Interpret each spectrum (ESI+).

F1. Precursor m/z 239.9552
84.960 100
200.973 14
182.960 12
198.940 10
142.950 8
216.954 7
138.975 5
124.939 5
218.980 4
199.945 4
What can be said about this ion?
Likely inorganic or metal-containing ion. RT = 0.7 min

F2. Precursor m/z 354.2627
196.170 100 C12H22NO+
194.154 51 C12H20NO+
110.097 24 C7H12N+
195.158 20
197.173 16
176.144 7 C12H18N+
111.101 5
98.100 5
70.065 5 C4H8N+
147.045 5 C9H7O2+
Which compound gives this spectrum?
Best ion formula, uncertain: C20H36NO4+. RT = 1.6 min

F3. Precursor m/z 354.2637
196.170 100 C12H22NO+
194.156 43 C12H20NO+
110.095 22 C7H12N+
195.157 11
197.174 11
176.143 9 C12H18N+
70.064 6 C4H8N+
147.049 5
98.096 4
72.081 4
Best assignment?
Best ion formula, uncertain: C20H36NO4+. RT = 1.6 min

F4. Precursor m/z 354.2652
196.170 100 C12H22NO+
194.153 39 C12H20NO+
110.098 18 C7H12N+
197.172 13
195.155 11
100.076 6 C5H10NO+
176.145 6 C12H18N+
147.047 5
98.095 5 C6H12N+
70.064 5 C4H8N+
Annotation?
Best ion formula, uncertain: C20H36NO4+. RT = 1.6 min

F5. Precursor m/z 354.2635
196.170 100 C12H22NO+
147.043 60 C9H7O2+
198.188 18
197.177 12
194.150 8
101.070 5
117.096 5
100.076 5 C5H10NO+
72.079 4 C4H10N+
121.101 4 C9H13+
Best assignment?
Best ion formula, uncertain: C20H36NO4+. RT = 1.9 min

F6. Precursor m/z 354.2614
196.170 100 C12H22NO+
147.044 35 C9H7O2+
197.172 20
198.187 14 C12H24NO+
147.102 5 C7H15O3+
143.083 5
100.070 3
72.079 3
Which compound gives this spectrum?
Best ion formula, uncertain: C20H36NO4+. RT = 1.9 min

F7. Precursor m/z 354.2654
196.169 100 C12H22NO+
147.043 30 C9H7O2+
198.180 14
197.175 9
194.155 8 C12H20NO+
195.157 5
149.095 4
163.040 4
164.086 4
72.081 3
What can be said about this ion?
Best ion formula, uncertain: C20H36NO4+. RT = 1.9 min

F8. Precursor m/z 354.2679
196.170 100 C12H22NO+
147.045 30 C9H7O2+
197.172 16
198.182 10
101.072 10
194.157 7
72.081 6 C4H10N+
163.039 6 C9H7O3+
143.103 4
117.115 3
Best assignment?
Best ion formula, uncertain: C20H36NO4+. RT = 1.9 min

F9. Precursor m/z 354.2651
196.169 100 C12H22NO+
147.045 24 C9H7O2+
197.174 14
198.185 10 C12H24NO+
194.153 6 C12H20NO+
72.078 3
196.249 3
Best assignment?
Best ion formula, uncertain: C20H36NO4+. RT = 1.9 min

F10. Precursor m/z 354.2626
196.169 100 C12H22NO+
147.044 19 C9H7O2+
197.174 15
100.075 7 C5H10NO+
198.183 5
72.079 3
178.152 3
What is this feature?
Best ion formula, uncertain: C20H36NO4+. RT = 1.9 min

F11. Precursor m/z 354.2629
196.169 100 C12H22NO+
147.046 21
197.171 18
198.183 8 C12H24NO+
72.081 7 C4H10N+
194.153 7 C12H20NO+
What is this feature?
Best ion formula, uncertain: C20H36NO4+. RT = 1.9 min

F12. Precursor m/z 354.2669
196.169 100 C12H22NO+
147.045 17 C9H7O2+
197.171 16
72.080 6 C4H10N+
143.081 5
198.185 4 C12H24NO+
194.162 4
Best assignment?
Best ion formula, uncertain: C20H36NO4+. RT = 2.0 min

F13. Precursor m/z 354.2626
196.170 100 C12H22NO+
147.044 20 C9H7O2+
197.172 15
101.072 6
194.155 4 C12H20NO+
100.078 4
196.251 3
72.081 3
Best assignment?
Best ion formula, uncertain: C20H36NO4+. RT = 2.0 min

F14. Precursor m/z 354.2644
196.170 100 C12H22NO+
147.043 23 C9H7O2+
197.174 13
194.153 9 C12H20NO+
72.080 6 C4H10N+
198.184 4
100.075 3
Best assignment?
Best ion formula, uncertain: C20H36NO4+. RT = 2.0 min

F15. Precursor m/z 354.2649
196.170 100 C12H22NO+
147.045 23 C9H7O2+
197.173 13
198.188 4
100.077 4
70.068 4
194.153 4
72.080 3
Best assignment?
Best ion formula, uncertain: C20H36NO4+. RT = 2.0 min

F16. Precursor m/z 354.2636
196.171 100 C12H22NO+
147.045 17 C9H7O2+
197.174 12
194.156 3
72.082 3
Annotation?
Best ion formula, uncertain: C20H36NO4+. RT = 2.0 min

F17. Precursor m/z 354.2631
196.170 100 C12H22NO+
147.044 17 C9H7O2+
197.173 13
194.152 4
100.074 3
Which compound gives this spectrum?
Best ion formula, uncertain: C20H36NO4+. RT = 2.0 min

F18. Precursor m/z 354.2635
196.170 100 C12H22NO+
147.046 14
197.174 12
194.150 4
What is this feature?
Best ion formula, uncertain: C20H36NO4+. RT = 2.0 min

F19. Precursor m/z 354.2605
196.170 100 C12H22NO+
197.172 16
147.045 16 C9H7O2+
163.043 3
72.082 3
What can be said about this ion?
Best ion formula, uncertain: C20H36NO4+. RT = 2.0 min

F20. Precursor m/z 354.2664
196.170 100 C12H22NO+
147.044 18 C9H7O2+
197.174 12
194.154 4 C12H20NO+
119.051 3
72.080 3
Identity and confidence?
Best ion formula, uncertain: C20H36NO4+. RT = 2.0 min

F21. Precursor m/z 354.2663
196.170 100 C12H22NO+
197.174 19
147.044 13 C9H7O2+
72.078 4
100.072 4
Best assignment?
Best ion formula, uncertain: C20H36NO4+. RT = 2.0 min

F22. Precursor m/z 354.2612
196.169 100 C12H22NO+
197.173 15
147.045 11 C9H7O2+
101.071 4
72.079 3
What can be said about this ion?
Best ion formula, uncertain: C20H36NO4+. RT = 2.0 min

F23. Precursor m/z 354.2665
196.170 100 C12H22NO+
197.173 13
147.043 10 C9H7O2+
Best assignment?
Best ion formula, uncertain: C20H36NO4+. RT = 2.0 min

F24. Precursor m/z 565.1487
427.101 100 C22H19O9+
409.090 89
529.132 83 C26H25O12+ (loss of 2 H2O)
511.127 73 C26H23O11+ (loss of 3 H2O)
499.127 48 C25H23O11+ (loss of CH6O3)
512.122 45
445.113 38 C22H21O10+
547.140 36 C26H27O13+ (loss of H2O)
379.074 34
457.134 32 C20H25O12+
What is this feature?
[M+H]+ of C26H28O14; a weak lead is Isoschaftoside, O=c1cc(-c2ccc(O)cc2)oc2c(C3OC(CO)C(O)C(O)C3O)c(O)c(C3OCC(O)C(O)C3O)c(O)c12 or something close to it. This scan alone may not settle the call. RT = 4.4 min.
Structure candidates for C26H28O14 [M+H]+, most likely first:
Isoschaftoside, O=c1cc(-c2ccc(O)cc2)oc2c(C3OC(CO)C(O)C(O)C3O)c(O)c(C3OCC(O)C(O)C3O)c(O)c12 0.17
Schaftoside, O=c1cc(-c2ccc(O)cc2)oc2c(C3OCC(O)C(O)C3O)c(O)c(C3OC(CO)C(O)C(O)C3O)c(O)c12 0.16
not listed 0.67

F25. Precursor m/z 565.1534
409.092 100
427.104 90
511.124 71 C26H23O11+ (loss of 3 H2O)
529.129 60 C26H25O12+ (loss of 2 H2O)
547.153 43
481.115 39 C25H21O10+ (loss of CH8O4)
457.114 35 C23H21O10+
379.080 30
499.118 29 C25H23O11+ (loss of CH6O3)
410.097 28
Which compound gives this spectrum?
Composition C26H29O14+; not identified further. This scan alone may not settle the call. RT = 4.6 min

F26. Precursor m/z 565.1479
427.100 100 C22H19O9+
511.119 84 C26H23O11+ (loss of 3 H2O)
409.094 74 C15H21O13+
529.129 73 C26H25O12+ (loss of 2 H2O)
547.144 44 C26H27O13+ (loss of H2O)
481.110 43 C25H21O10+ (loss of CH8O4)
499.123 33 C25H23O11+ (loss of CH6O3)
379.077 33
469.111 30 C24H21O10+ (loss of C2H8O4)
457.109 29 C23H21O10+
What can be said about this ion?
[M+H]+ of C26H28O14; probably Isoschaftoside, O=c1cc(-c2ccc(O)cc2)oc2c(C3OC(CO)C(O)C(O)C3O)c(O)c(C3OCC(O)C(O)C3O)c(O)c12 or a near isomer. This scan alone may not settle the call. RT = 4.6 min.
Structure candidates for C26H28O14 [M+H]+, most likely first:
Isoschaftoside, O=c1cc(-c2ccc(O)cc2)oc2c(C3OC(CO)C(O)C(O)C3O)c(O)c(C3OCC(O)C(O)C3O)c(O)c12 0.25
Schaftoside, O=c1cc(-c2ccc(O)cc2)oc2c(C3OCC(O)C(O)C3O)c(O)c(C3OC(CO)C(O)C(O)C3O)c(O)c12 0.22
not listed 0.53

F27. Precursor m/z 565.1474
427.102 100 C22H19O9+
409.092 76
529.130 76 C26H25O12+ (loss of 2 H2O)
511.122 60 C26H23O11+ (loss of 3 H2O)
547.147 57 C26H27O13+ (loss of H2O)
445.111 40 C22H21O10+
379.086 38 C14H19O12+
469.108 36 C24H21O10+ (loss of C2H8O4)
499.125 31 C25H23O11+ (loss of CH6O3)
481.114 30 C25H21O10+ (loss of CH8O4)
Annotation?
C26H29O14+; most likely C26H28O14 as [M+H]+. No structure assigned. This scan alone may not settle the call. RT = 4.9 min

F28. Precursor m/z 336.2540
178.159 100 C12H20N+
179.162 16
70.065 15 C4H8N+
67.056 5 C5H7+
101.075 4
72.081 4 C4H10N+
109.100 3
100.075 3
110.098 3
Annotation?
Best ion formula, uncertain: C20H34NO3+. RT = 5.2 min

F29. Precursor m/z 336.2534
178.159 100 C12H20N+
70.065 20 C4H8N+
179.165 14
100.075 3
What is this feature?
Best ion formula, uncertain: C20H34NO3+. RT = 5.2 min

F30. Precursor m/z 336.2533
178.159 100 C12H20N+
70.065 18 C4H8N+
179.162 10
109.101 4
101.071 4
72.081 3
What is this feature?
Best ion formula, uncertain: C20H34NO3+. RT = 5.2 min

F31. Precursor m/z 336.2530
178.159 100 C12H20N+
70.065 20 C4H8N+
179.162 14
109.101 4 C8H13+
Which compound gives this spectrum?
Best ion formula, uncertain: C20H34NO3+. RT = 5.3 min

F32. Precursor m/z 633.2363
207.065 100 C11H11O4+
369.119 15 C17H21O9+
208.067 11
229.122 5 C15H17O2+
370.124 3
Best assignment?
C28H41O16+; most likely C28H40O16 as [M+H]+. No structure assigned. RT = 8.4 min

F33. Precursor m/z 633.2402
207.065 100 C11H11O4+
369.117 17 C17H21O9+
208.070 12
370.114 4
351.116 3
What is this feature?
C28H41O16+; most likely C28H40O16 as [M+H]+. No structure assigned. RT = 8.4 min

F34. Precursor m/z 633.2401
207.066 100 C11H11O4+
247.132 13 C15H19O3+
208.069 11
369.116 8 C17H21O9+
249.149 6 C15H21O3+
225.079 4
231.139 3
What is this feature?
C28H41O16+; most likely C28H40O16 as [M+H]+. No structure assigned. RT = 8.7 min

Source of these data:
Source: Eremophila latrobei
MS platform: micrOTOF-Q II
Material: leaf extract
Setting: eremean
Phylogenetic clade: h10
Dataset: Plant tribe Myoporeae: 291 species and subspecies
